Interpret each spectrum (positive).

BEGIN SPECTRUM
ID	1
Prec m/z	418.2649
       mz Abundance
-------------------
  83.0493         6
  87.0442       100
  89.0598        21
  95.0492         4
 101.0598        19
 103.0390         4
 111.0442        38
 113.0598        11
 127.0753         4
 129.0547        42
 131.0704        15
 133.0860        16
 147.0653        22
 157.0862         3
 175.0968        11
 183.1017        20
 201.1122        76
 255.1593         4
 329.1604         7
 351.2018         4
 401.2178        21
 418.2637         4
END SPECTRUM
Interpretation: Ion C17H40NO10+, likely [M+NH4]+ of C17H36O10; structure open. A better scan would help confirm this. It comes off at 3.8 min.
Assigned peaks: 418.2637 C17H40NO10+ precursor; 255.1593 C14H23O4+; 201.1122 C10H17O4+; 183.1017 C10H15O3+; 175.0968 C8H15O4+; 147.0653 C6H11O4+; 133.0860 C6H13O3+; 131.0704 C6H11O3+; 129.0547 C6H9O3+; 113.0598 C6H9O2+; 111.0442 C6H7O2+; 101.0598 C5H9O2+; 89.0598 C4H9O2+; 87.0442 C4H7O2+; 83.0493 C5H7O+

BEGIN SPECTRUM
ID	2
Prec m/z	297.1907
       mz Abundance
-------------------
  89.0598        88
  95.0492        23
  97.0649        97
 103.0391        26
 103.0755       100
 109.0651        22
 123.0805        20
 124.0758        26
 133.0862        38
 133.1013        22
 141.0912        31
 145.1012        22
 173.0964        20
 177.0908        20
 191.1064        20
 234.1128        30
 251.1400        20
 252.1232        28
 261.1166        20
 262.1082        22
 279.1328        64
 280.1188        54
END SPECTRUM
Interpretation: Tentatively hexaethylene glycol monomethyl ether, COCCOCCOCCOCCOCCOCCO or a related isomer (C13H28O7, [M+H]+). It comes off at 3.7 min.
Assigned peaks: 145.1012 C11H13+; 141.0912 C8H13O2+; 133.1013 C10H13+; 133.0862 C6H13O3+; 123.0805 C8H11O+; 109.0651 C7H9O+; 103.0755 C5H11O2+; 103.0391 C4H7O3+; 97.0649 C6H9O+; 95.0492 C6H7O+; 89.0598 C4H9O2+
Possible structures for C13H28O7 [M+H]+ (probability): hexaethylene glycol monomethyl ether, COCCOCCOCCOCCOCCOCCO: 0.23; none of these: 0.77

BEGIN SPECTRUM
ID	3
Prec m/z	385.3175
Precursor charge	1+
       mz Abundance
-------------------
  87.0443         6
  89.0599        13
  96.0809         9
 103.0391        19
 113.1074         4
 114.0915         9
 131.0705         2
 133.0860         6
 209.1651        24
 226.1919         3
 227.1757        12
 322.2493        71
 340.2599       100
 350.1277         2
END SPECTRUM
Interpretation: Mass differences fit C2H7N to 340.2599. Small ions: 133.0860 C6H13O3+, 114.0915 C6H12NO+, 103.0391 C4H7O3+, 96.0809 C6H10N+, 89.0599 C4H9O2+, 87.0443 C4H7O2+. Tentative formulas, best first: C20H41N4O3+, score 0.43. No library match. It comes off at 3.7 min.

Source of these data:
Source given for the study: environmental samples
Mass spectrometer: Q Exactive
Study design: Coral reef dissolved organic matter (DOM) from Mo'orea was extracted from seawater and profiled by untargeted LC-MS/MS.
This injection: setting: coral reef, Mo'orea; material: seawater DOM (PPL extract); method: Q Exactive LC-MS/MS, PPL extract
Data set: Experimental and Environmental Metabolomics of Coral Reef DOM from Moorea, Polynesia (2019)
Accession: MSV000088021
